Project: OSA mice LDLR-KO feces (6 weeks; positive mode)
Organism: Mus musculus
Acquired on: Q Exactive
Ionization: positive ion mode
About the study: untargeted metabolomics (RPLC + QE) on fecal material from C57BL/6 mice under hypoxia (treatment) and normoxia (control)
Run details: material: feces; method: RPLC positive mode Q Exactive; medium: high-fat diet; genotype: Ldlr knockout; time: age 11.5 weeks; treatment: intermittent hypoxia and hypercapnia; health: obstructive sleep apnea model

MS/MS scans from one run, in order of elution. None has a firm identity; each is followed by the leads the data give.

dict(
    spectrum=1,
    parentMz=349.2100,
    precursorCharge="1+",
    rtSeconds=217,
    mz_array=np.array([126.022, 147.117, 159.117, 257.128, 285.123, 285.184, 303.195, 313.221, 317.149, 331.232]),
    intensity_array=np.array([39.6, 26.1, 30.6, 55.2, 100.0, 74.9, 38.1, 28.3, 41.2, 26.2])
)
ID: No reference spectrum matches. No formula scored well. By mass alone: 159.117 C12H15+, 147.117 C11H15+.

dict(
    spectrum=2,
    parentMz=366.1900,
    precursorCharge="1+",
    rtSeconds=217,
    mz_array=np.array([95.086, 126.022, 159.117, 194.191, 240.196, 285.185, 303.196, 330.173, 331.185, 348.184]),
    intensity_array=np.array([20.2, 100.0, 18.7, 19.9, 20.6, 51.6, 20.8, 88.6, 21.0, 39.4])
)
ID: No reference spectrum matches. No formula scored well. By mass alone: 159.117 C12H15+, 95.086 C7H11+.

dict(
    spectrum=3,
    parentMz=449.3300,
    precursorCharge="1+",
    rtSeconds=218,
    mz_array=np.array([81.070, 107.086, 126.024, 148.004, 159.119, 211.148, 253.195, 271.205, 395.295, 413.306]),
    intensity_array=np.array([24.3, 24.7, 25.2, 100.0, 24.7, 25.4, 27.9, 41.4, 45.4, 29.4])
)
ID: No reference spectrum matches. No formula scored well. By mass alone: 107.086 C8H11+, 81.070 C6H9+.

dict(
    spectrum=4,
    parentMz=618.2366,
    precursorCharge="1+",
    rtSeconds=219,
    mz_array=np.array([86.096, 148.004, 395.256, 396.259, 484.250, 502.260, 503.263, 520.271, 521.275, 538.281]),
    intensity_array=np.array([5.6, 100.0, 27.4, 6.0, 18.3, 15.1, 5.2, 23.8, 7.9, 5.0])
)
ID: Tentatively 3-Sulfocholyltaurine, CC(CCC(=O)NCCS(=O)(=O)O)C1CCC2C3C(O)CC4CC(OS(=O)(=O)O)CCC4(C)C3CC(O)C12C or a related isomer (C26H45NO10S2, [M+Na]+). Class: Steroids and steroid derivatives. (p = 0.52).
Peak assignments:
  86.096 = C5H12N+
  520.271 = C26H43NNaO6S+ (H2O4S lost)
  538.281 = C26H45NNaO7S+ (SO3 lost)
Possible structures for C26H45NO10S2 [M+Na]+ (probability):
  3-Sulfocholyltaurine, CC(CCC(=O)NCCS(=O)(=O)O)C1CCC2C3C(O)CC4CC(OS(=O)(=O)O)CCC4(C)C3CC(O)C12C 14%
  CC(CCC(=O)NCCS(=O)(=O)O)C1CCC2C3C(OS(=O)(=O)O)CC4CC(O)CCC4(C)C3CC(O)C12C 9%
  CC(CCC(=O)NCCS(=O)(=O)O)C1CCC2C3C(OS(=O)(=O)O)C(O)C4CC(O)CCC4(C)C3CCC12C 7%
  not listed 70%

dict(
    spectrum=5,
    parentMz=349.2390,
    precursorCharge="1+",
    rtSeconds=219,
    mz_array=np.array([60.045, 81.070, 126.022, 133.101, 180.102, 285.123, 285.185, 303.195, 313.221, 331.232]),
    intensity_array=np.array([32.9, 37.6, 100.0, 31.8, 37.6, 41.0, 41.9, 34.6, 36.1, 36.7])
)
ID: Ion formula probably C21H33O4+. (p = 0.70).
Peak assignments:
  81.070 = C6H9+
  133.101 = C10H13+
  285.185 = C19H25O2+ (C2H8O2 lost)
  303.195 = C19H27O3+ (C2H6O lost)

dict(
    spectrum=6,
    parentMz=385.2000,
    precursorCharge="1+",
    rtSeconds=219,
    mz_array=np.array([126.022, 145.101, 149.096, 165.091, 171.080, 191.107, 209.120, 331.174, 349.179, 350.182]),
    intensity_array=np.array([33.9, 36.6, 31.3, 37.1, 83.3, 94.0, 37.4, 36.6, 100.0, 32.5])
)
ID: Ion formula probably C23H29O5+. (p = 0.90).
Peak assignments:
  145.101 = C11H13+
  149.096 = C10H13O+
  165.091 = C10H13O2+
  171.080 = C12H11O+
  191.107 = C12H15O2+ (C11H14O3 lost)
  349.179 = C23H25O3+ (2 H2O lost)

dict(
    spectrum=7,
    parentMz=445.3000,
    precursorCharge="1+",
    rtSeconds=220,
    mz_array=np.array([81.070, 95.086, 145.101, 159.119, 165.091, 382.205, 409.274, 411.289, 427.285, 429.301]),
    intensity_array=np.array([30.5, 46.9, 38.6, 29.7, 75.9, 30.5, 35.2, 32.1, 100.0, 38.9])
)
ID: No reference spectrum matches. No formula scored well. By mass alone: 145.101 C11H13+, 95.086 C7H11+, 81.070 C6H9+.

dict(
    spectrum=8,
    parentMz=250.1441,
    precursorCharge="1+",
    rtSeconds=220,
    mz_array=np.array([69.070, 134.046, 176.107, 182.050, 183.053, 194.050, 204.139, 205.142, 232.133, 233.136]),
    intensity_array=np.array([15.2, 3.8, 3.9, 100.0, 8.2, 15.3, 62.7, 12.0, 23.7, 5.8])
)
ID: Composition C14H20NO3+; not identified further.
